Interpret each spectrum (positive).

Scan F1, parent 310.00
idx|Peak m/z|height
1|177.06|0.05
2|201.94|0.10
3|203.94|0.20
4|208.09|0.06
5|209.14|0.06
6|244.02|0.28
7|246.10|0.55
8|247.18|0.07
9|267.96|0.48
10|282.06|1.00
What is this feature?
Reads as inorganic or metal-containing ion. This scan alone may not settle the call. Estimated probability 0.78. It comes off at 3.4 min. CE 35.

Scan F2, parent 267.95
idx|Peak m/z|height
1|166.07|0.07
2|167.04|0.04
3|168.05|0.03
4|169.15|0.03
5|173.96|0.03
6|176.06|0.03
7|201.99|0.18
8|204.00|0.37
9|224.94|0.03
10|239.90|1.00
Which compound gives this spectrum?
Reads as inorganic or metal-containing ion. This scan alone may not settle the call. Estimated probability 0.77. It comes off at 3.4 min. CE 35.

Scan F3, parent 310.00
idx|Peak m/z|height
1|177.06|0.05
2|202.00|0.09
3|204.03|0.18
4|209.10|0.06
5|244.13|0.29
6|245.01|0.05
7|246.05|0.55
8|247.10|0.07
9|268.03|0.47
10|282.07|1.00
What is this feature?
Reads as inorganic or metal-containing ion. This scan alone may not settle the call. Estimated probability 0.78. It comes off at 3.4 min. CE 35.

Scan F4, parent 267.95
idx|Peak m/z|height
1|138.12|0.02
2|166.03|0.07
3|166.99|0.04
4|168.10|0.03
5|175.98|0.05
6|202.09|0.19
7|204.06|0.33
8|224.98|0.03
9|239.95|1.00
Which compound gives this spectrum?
Reads as inorganic or metal-containing ion. This scan alone may not settle the call. Estimated probability 0.78. It comes off at 3.4 min. CE 35.

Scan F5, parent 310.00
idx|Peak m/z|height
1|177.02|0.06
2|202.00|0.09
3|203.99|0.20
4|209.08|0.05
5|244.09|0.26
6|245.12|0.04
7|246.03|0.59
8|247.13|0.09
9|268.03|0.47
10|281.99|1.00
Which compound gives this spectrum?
Reads as inorganic or metal-containing ion. This scan alone may not settle the call. Estimated probability 0.78. It comes off at 3.5 min. CE 35.

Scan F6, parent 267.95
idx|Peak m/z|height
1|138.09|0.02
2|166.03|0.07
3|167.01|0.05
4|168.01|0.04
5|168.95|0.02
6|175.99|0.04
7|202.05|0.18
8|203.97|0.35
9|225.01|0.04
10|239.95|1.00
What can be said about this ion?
Reads as inorganic or metal-containing ion. This scan alone may not settle the call. Estimated probability 0.78. It comes off at 3.5 min. CE 35.

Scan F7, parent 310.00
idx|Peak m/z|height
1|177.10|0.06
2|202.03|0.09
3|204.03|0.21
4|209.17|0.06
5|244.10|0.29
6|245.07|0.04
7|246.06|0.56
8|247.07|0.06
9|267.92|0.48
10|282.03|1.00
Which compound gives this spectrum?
Reads as inorganic or metal-containing ion. This scan alone may not settle the call. Estimated probability 0.78. It comes off at 3.5 min. CE 35.

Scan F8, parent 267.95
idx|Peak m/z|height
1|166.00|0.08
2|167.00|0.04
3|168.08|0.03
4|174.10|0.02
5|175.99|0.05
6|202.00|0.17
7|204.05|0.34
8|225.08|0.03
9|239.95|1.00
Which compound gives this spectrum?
Reads as inorganic or metal-containing ion. This scan alone may not settle the call. Estimated probability 0.78. It comes off at 3.5 min. CE 35.

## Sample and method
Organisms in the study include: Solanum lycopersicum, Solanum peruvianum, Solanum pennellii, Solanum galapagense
Mass spectrometer: LTQ-FT (Thermo Fisher Scientific)
Sample metadata: organism: Solanum pimpinellifolium; cultivar: LA1589; tissue: fruit
Data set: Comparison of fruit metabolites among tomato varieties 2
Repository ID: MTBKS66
